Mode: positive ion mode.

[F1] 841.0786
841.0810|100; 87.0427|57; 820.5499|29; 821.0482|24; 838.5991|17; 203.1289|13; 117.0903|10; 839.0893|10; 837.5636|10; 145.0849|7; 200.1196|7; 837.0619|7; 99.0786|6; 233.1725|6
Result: Small ions: 145.0849 C7H13O3+, 117.0903 C6H13O2+. Formula: undetermined. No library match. It comes off at 9.2 min.

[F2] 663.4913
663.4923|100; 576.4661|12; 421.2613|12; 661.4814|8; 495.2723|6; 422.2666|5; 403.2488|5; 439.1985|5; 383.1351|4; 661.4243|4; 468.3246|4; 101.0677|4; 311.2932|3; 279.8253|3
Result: Tentative composition C36H68N2NaO7+. A better scan would help confirm this. It comes off at 9.2 min.

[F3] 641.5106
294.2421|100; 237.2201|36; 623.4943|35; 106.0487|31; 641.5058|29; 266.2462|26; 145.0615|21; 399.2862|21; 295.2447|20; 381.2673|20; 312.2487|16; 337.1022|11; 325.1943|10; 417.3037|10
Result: Ion C36H69N2O7+, likely [M+H]+ of C36H68N2O7; structure open. Likely class: Carboxylic acids and derivatives. It comes off at 9.2 min.
Ranked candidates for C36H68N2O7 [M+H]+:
Topostin D (D640), CCCCCCCCCCCCCC(CC(=O)NCC(=O)NC(CO)C(=O)O)OC(=O)CCCCCCCCCCCC(C)C, p=0.14
CC(C)CCCCCCCCCCCC(=O)OC(CCCCCCCCCCC(C)C)CC(=O)NCC(=O)NC(CO)C(=O)O, p=0.14
NAGlySer 15:0/16:0, CCCCCCCCCCCCCCC(=O)OC(CCCCCCCC)CCCCCCC(=O)NCC(=O)NC(CO)C(=O)O, p=0.04
not listed, p=0.68
Peak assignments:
641.5058 = precursor
325.1943 = C25H25+
294.2421 = C18H32NO2+
266.2462 = C17H32NO+
237.2201 = C16H29O+
106.0487 = C3H8NO3+

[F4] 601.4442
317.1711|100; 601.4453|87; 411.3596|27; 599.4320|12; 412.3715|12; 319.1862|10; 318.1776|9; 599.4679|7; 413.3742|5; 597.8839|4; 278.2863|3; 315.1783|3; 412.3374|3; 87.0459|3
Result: Tentative composition C37H61O6+. A better scan would help confirm this. It comes off at 9.2 min.

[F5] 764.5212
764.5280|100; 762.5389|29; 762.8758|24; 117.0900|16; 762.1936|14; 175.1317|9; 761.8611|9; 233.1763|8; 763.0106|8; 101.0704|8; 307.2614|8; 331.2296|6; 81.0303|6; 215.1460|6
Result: Small ions: 117.0900 C6H13O2+, 101.0704 C4H9N2O+. Formula: undetermined. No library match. It comes off at 9.2 min.

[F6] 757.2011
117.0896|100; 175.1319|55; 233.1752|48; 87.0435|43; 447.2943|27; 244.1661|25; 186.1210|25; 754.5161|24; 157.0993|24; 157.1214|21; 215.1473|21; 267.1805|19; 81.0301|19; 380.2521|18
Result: Small ions: 157.1214 C9H17O2+, 87.0435 C4H7O2+. Formula: undetermined. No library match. It comes off at 9.2 min.

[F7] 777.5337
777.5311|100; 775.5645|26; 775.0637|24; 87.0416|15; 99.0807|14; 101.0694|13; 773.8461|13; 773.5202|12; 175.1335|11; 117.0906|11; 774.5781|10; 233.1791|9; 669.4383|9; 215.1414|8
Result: Small ions: 117.0906 C6H13O2+. Formula: undetermined. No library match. It comes off at 9.3 min.

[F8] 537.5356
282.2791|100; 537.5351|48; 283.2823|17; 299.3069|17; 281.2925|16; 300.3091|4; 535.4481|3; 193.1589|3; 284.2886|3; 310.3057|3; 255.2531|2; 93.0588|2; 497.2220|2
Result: Tentative composition C34H69N2O2+. A better scan would help confirm this. It comes off at 9.3 min.

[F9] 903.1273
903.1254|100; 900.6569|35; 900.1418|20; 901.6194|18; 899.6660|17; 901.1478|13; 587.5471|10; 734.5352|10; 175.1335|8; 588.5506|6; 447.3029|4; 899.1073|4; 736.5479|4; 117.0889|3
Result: Formula: undetermined. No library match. It comes off at 9.3 min.

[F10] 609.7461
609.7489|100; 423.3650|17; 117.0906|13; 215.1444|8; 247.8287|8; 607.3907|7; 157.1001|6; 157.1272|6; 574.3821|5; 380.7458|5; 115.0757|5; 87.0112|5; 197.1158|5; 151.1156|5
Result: Small ions: 157.1001 C12H13+, 117.0906 C6H13O2+. Formula: undetermined. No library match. It comes off at 9.3 min.

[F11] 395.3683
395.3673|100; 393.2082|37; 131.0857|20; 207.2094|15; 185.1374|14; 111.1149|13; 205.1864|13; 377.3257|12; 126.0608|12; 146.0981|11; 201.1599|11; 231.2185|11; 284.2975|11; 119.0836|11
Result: Tentative composition C29H47+. A better scan would help confirm this. Much of the strong signal is not assigned to this ion. It comes off at 9.3 min.

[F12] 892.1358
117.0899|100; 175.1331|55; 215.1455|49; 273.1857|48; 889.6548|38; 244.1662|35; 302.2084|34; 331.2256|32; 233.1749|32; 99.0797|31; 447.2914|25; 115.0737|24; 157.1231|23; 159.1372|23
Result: Small ions: 159.1372 C9H19O2+, 99.0797 C6H11O+. Formula: undetermined. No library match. It comes off at 9.3 min.

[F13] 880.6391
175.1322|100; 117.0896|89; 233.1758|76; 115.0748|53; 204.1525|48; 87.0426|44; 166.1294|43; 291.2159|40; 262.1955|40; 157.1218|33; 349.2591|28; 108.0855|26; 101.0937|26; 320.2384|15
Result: Small ions: 157.1218 C9H17O2+, 115.0748 C6H11O2+. Formula: undetermined. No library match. It comes off at 9.3 min.

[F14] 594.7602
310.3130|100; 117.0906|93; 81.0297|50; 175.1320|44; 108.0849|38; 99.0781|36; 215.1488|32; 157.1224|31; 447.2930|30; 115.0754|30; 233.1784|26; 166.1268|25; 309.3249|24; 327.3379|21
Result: Small ions: 117.0906 C6H13O2+. Formula: undetermined. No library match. It comes off at 9.3 min.

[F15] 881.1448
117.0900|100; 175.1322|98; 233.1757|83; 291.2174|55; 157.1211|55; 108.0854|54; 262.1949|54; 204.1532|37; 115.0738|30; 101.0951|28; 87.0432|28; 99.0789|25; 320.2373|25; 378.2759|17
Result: Small ions: 157.1211 C9H17O2+, 117.0900 C6H13O2+, 87.0432 C4H7O2+. Formula: undetermined. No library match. It comes off at 9.4 min.

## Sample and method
Organism or sample type: Homo sapiens
Acquired on: maXis
Study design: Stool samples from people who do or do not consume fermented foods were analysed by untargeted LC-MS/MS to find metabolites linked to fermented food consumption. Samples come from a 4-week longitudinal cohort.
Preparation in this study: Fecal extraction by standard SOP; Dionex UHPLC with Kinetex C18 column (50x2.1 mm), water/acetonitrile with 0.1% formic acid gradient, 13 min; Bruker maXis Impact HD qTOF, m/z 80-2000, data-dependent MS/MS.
Material: feces
Data set: Danone fermentation study
